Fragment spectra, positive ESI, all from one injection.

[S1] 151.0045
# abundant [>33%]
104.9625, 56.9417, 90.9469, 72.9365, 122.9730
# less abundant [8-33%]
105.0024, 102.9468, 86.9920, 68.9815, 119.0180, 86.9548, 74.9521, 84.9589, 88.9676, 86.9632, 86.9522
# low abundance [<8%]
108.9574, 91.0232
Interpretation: Reads as inorganic or metal-containing ion. (p = 0.80). Eluted at 10.9 min.

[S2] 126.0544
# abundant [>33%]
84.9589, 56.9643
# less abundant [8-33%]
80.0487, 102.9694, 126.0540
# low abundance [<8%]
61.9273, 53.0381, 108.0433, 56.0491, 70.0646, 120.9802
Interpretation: Likely formula C6H7NO2 ([M+H]+, ion C6H8NO2+). Much of the strong signal is not assigned to this ion. Eluted at 10.9 min.

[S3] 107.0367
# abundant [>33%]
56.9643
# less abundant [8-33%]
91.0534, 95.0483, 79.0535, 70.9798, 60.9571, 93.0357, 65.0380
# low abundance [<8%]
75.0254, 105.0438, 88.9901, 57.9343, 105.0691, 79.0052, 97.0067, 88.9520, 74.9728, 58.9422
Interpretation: Small ions: 65.0380 C5H5+. No confident formula. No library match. Eluted at 10.9 min.

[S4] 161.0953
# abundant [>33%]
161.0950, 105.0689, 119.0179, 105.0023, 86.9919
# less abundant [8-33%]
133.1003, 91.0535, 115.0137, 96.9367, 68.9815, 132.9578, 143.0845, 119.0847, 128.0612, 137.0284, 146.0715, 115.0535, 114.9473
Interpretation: The ion is C11H13O+. This scan alone may not settle the call. Eluted at 11.0 min.

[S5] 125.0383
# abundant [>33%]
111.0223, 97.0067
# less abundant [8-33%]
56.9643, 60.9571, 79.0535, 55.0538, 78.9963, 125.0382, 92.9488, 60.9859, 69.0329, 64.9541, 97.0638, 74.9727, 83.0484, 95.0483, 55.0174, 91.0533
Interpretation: Losses from the precursor: C2H4 to 97.0067, C2H6O to 78.9963. No confident formula. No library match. Eluted at 11.1 min.

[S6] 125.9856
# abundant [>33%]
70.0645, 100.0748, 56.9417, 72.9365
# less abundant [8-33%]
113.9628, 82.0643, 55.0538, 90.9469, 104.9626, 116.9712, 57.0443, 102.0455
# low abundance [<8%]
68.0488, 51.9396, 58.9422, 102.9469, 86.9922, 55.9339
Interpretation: No confident formula. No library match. Eluted at 11.1 min.

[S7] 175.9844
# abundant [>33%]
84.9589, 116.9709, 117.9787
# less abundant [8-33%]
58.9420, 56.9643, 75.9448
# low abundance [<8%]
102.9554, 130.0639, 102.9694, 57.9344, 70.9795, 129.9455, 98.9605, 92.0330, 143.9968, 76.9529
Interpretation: Reads as inorganic or metal-containing ion. (p = 0.80). Eluted at 11.1 min.

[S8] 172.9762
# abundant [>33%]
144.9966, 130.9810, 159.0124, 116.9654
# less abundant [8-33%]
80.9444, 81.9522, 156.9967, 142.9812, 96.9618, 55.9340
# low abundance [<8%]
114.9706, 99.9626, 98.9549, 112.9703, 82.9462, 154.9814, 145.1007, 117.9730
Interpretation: Reads as inorganic or metal-containing ion. (p = 0.80). Eluted at 11.1 min.

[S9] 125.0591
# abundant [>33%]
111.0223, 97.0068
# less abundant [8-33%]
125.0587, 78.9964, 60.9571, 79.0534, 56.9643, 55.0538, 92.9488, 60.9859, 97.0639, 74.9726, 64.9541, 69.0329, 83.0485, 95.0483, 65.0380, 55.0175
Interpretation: Likely formula C7H8O2 ([M+H]+, ion C7H9O2+). Much of the strong signal is not assigned to this ion. Eluted at 11.1 min.

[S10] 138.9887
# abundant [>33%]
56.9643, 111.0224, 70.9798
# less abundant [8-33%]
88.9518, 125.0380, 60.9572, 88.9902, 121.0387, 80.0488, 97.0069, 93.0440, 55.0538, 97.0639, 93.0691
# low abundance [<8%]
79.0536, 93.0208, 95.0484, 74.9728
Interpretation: Reads as calcium adduct ion (CaC5H7S+). (p = 0.64). Eluted at 11.2 min.

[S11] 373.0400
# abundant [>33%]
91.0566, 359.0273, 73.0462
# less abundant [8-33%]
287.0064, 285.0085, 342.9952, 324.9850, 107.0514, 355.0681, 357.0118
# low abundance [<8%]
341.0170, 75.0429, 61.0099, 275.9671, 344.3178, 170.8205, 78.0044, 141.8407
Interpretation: Reads as siloxane background ion. (p = 0.95). Eluted at 11.2 min.

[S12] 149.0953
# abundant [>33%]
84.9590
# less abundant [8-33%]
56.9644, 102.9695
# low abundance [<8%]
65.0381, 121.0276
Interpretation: Ion formula probably C10H13O+. Much of the strong signal is not assigned to this ion. Eluted at 11.3 min.

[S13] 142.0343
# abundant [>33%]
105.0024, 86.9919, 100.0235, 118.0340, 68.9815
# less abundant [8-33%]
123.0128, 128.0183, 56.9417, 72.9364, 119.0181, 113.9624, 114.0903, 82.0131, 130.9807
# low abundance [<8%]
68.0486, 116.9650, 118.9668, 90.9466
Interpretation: Losses from the precursor: C2H2O to 100.0235. No confident formula. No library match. Eluted at 11.3 min.

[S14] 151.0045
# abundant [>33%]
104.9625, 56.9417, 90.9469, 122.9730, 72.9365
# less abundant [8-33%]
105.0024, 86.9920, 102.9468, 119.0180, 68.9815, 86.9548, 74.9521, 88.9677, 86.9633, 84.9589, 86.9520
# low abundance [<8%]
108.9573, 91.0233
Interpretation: Reads as inorganic or metal-containing ion. (p = 0.80). Eluted at 11.3 min.

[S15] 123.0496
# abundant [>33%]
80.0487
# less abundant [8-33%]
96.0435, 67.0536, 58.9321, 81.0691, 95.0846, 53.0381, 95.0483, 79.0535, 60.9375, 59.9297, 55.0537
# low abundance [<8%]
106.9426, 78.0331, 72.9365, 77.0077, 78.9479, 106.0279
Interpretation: No confident formula. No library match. Eluted at 11.3 min.

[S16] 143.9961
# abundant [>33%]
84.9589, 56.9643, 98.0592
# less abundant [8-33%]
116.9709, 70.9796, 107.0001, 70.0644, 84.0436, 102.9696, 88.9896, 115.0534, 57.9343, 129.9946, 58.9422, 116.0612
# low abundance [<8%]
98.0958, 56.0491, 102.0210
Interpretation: No confident formula. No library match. Eluted at 11.3 min.

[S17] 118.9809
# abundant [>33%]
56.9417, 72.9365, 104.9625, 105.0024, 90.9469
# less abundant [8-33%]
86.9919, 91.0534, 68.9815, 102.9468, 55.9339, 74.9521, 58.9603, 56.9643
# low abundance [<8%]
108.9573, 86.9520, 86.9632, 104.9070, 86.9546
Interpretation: Reads as inorganic or metal-containing ion. (p = 0.80). Eluted at 11.3 min.

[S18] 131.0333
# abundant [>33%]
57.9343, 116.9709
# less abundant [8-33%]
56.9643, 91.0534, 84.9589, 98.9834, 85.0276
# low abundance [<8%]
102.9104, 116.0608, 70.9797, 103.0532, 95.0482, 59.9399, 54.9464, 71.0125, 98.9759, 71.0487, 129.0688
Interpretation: Ion formula probably C5H7O4+. Much of the strong signal is not assigned to this ion. Eluted at 11.5 min.

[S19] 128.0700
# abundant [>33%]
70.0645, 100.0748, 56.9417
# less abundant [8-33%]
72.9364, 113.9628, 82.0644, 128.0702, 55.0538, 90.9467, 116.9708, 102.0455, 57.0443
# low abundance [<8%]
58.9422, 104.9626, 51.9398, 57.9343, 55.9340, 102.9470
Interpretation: Losses from the precursor: CO to 100.0748, CH2O2 to 82.0644. Small ions: 82.0644 C5H8N+, 70.0645 C4H8N+, 57.0443 C2H5N2+, 55.0538 C4H7+. Possible markers: 70.0645 (proline immonium). No confident formula. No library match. Eluted at 11.6 min.

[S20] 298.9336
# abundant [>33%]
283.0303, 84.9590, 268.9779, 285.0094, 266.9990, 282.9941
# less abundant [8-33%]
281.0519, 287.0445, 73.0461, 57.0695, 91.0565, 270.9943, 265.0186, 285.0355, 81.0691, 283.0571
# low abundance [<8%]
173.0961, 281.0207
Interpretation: Small ions: 81.0691 C6H9+, 57.0695 C4H9+. No confident formula. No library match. Eluted at 11.6 min.

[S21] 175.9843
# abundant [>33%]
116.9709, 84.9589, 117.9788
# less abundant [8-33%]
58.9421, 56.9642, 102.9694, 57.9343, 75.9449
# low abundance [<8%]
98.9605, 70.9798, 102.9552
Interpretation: Reads as inorganic or metal-containing ion. (p = 0.80). Eluted at 11.7 min.

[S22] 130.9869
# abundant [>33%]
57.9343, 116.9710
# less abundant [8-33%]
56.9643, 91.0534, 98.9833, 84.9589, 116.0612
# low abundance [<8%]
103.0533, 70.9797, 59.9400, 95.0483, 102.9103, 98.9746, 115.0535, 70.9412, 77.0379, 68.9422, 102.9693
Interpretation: Reads as inorganic or metal-containing ion. (p = 0.80). Eluted at 11.7 min.

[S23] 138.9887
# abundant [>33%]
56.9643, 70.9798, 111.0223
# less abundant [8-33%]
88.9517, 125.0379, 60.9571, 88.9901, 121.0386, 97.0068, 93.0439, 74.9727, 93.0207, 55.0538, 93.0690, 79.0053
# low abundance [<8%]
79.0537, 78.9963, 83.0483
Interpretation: Reads as calcium adduct ion (CaC5H7S+). (p = 0.64). Eluted at 11.7 min.

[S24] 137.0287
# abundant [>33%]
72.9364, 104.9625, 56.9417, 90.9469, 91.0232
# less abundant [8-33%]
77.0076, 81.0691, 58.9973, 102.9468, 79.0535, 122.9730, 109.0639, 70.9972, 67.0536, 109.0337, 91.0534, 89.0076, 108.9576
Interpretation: Losses from the precursor: CO to 109.0337, CH2O2 to 91.0232, C2H4O2 to 77.0076. Small ions: 91.0534 C7H7+. No confident formula. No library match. Eluted at 11.8 min.

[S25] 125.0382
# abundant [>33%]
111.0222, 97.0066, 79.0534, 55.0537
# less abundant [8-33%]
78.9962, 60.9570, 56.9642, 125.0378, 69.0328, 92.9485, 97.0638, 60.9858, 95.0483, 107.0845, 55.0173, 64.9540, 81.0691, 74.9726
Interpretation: Losses from the precursor: C2H4 to 97.0066, C2H6O to 78.9962. No confident formula. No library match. Eluted at 11.9 min.

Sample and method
Acquired on: Orbitrap Fusion Lumos
Sample: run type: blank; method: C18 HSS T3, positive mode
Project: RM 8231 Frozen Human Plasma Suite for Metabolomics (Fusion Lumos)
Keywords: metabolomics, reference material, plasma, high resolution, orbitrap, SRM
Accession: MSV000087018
